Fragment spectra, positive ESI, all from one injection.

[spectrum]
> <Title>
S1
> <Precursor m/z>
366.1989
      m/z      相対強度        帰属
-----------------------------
  84.0422        20
  86.0944        22 C5H12N+
 102.0532        22 C4H8NO2+
 129.1010       100 C6H13N2O+
 132.1005        34 C6H14NO2+
 195.1115        18 C10H15N2O2+ (loss of C8H13NO3)
 197.1276        27 C10H17N2O2+ (loss of C8H11NO3)
 210.1588        22 C11H20N3O+ (loss of C7H8O4)
 222.1208        22 C11H16N3O2+ (loss of C7H12O3)
 226.0756        21
 240.1314        68 C11H18N3O3+ (loss of C7H10O2)
 243.1305        27 C11H19N2O4+ (loss of C7H9NO)
 321.1884        32
 339.1979        37
Result: Tentative composition C18H28N3O5+. This spectrum alone may not be enough to confirm it. (p = 0.55). RT = 177 s.
Candidates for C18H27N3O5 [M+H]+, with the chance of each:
  14% Leu-Ser-Phe, CC(C)CC(N)C(=O)NC(CO)C(=O)NC(Cc1ccccc1)C(=O)O
  5% Ile-Ser-Phe, CCC(C)C(N)C(=O)NC(CO)C(=O)NC(Cc1ccccc1)C(=O)O
  81% not listed

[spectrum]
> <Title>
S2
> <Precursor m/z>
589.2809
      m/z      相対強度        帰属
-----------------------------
 129.0989        19
 187.1069       100 C8H15N2O3+
 215.1010        81
 216.1066        34
 226.0803        35 C9H12N3O4+
 229.1203        27 C15H17O2+
 246.1413        51
 253.1297        21
 344.1430        41 C14H22N3O7+
 357.1723        25
 375.1808        23
 458.1831        18 C18H28N5O9+ (loss of C6H13NO2)
 459.1651        37 C18H27N4O10+ (loss of C6H14N2O)
 589.2758        23 precursor
Result: Ion C24H41N6O11+, likely [M+H]+ of C24H40N6O11; structure open. This scan alone may not settle the call. (p = 0.89). RT = 178 s.
Candidates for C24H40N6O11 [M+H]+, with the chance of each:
  6% CC(C)CC(NC(=O)C(CC(N)=O)NC(=O)C(CCC(=O)O)NC(=O)C(NC(=O)C(N)CC(=O)O)C(C)C)C(=O)O (in silico)
  4% CCC(C)C(NC(=O)C(CC(N)=O)NC(=O)C(CCC(=O)O)NC(=O)C(NC(=O)C(N)CC(=O)O)C(C)C)C(=O)O (in silico)
  90% not listed

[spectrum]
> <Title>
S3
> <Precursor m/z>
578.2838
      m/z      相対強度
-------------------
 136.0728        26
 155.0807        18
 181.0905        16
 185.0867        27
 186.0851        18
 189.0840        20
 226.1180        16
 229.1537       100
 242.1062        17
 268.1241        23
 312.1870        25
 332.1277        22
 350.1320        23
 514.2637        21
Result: Precursor loses CH2O2 + H2O to 514.2637. Formula: undetermined. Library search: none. RT = 180 s

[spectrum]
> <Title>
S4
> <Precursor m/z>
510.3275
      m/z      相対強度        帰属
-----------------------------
 110.0729         5
 116.0676         7
 127.0838         4
 129.1000         8
 171.1475        29 C9H19N2O+
 181.1321         4 C10H17N2O+
 183.1453         5
 197.1233         8 C5H17N4O4+
 199.1447        24
 213.1207       100 C10H17N2O3+
 214.1255        13
 229.1501         4
 240.1394         4
 244.1618         3
Result: [M+H]+ of C25H43N5O6; probably CC(C)C(N)C(=O)NC(C(=O)NC(C(=O)N1CCCC1C(=O)N1CCCC1C(=O)O)C(C)C)C(C)C or a near isomer. Class: Polypeptides. (p = 0.74). RT = 186 s.
Candidates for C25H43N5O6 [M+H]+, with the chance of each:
  74% CC(C)C(N)C(=O)NC(C(=O)NC(C(=O)N1CCCC1C(=O)N1CCCC1C(=O)O)C(C)C)C(C)C
  26% not listed

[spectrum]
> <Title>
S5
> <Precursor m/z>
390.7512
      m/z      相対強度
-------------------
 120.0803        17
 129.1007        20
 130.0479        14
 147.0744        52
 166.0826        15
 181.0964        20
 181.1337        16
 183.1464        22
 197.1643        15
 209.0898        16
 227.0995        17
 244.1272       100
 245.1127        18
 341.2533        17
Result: By mass alone: 147.0744 C5H11N2O3+, 120.0803 C8H10N+. Formula: undetermined. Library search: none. RT = 190 s

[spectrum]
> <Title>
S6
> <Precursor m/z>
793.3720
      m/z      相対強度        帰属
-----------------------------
 203.1010        96
 214.1552        34
 331.1573        56
 340.1475        50
 350.1351        29
 357.1790        36
 411.1900        48
 428.2129        93
 429.2114        45
 563.2761        47
 564.2778        36
 591.2769       100
 592.2759        37 C24H42N5O12+
 793.3662        48 precursor
Result: Tentative composition C35H53N8O13+. (p = 0.69). RT = 190 s

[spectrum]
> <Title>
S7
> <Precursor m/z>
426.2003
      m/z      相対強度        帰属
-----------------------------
 110.0694         8 C5H8N3+
 116.0692        15 C5H10NO2+
 120.0788        41 C8H10N+
 121.0831         7
 136.0751       100 C8H10NO+
 137.0768        11
 147.1135         8
 155.0847         9 C12H11+
 201.1231         8 C9H17N2O3+
 202.0806         9 C7H12N3O4+
 247.1136        10
 248.1108        19
 283.1427         7 C17H19N2O2+ (loss of C6H9NO3)
 284.1180        11
Result: Tentative composition C23H28N3O5+. (p = 0.54). RT = 191 s

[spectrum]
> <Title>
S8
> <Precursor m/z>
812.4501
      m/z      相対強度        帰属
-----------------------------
 211.1400        10
 217.1175        37
 285.1530        30
 286.1571         8
 294.1794         9 C15H24N3O3+
 312.1895        68
 313.1909         8
 318.1686        28
 495.2909         6
 528.2986       100
 529.3030        28
 596.3311        17
 597.3356        11
 812.4449        12 precursor
Result: Ion C36H62N9O12+, likely [M+H]+ of C36H61N9O12; structure open. (p = 0.79). RT = 191 s

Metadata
Source: Mus musculus
MS platform: maXis
Preparation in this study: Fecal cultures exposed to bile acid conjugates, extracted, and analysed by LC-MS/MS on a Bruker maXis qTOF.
Study design: Fecal cultures were incubated with microbially conjugated bile acids (amino acid conjugates of Gly, Ile, Leu, Phe, Tyr) at three concentrations. Blanks, extraction blanks, no-sample wells and unexposed fecal samples serve as controls.
Method: LC-MS maXis
Treatment: Leu-conjugated bile acid
Material: fecal culture
Dose: 50 uM
Title: Fecul Cultures with Microbially Conjugated Bile Acids
MassIVE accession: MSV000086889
